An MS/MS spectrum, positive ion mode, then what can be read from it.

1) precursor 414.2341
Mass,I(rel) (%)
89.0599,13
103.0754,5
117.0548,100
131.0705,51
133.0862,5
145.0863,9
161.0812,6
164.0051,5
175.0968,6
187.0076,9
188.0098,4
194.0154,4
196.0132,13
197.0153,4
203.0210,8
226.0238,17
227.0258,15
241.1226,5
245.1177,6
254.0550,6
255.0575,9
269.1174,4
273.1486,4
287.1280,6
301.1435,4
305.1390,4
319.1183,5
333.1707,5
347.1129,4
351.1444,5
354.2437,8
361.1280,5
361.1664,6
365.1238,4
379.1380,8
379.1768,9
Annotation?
Best ion formula, uncertain: C17H36NO10+. Likely class: Carboxylic acids and derivatives. It comes off at 340 s.
Peak assignments: 175.0968 C8H15O4+ | 161.0812 C7H13O4+ | 133.0862 C6H13O3+ | 131.0705 C6H11O3+ | 117.0548 C5H9O3+ | 103.0754 C5H11O2+ | 89.0599 C4H9O2+
Candidates for C17H32O10 [M+NH4]+, with the chance of each: 37% COC(=O)CCOCCOCCOCCOCCOCCOCCC(=O)O | 6% COC(=O)CCOCCOCCOCCOCCOCCOCC(=O)OC | 5% CC(=O)OCCOCCOCCOCCOCCOCCOCCC(=O)O | 52% none of these

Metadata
Source given for the study: environmental samples
Acquired on: Q Exactive
Preparation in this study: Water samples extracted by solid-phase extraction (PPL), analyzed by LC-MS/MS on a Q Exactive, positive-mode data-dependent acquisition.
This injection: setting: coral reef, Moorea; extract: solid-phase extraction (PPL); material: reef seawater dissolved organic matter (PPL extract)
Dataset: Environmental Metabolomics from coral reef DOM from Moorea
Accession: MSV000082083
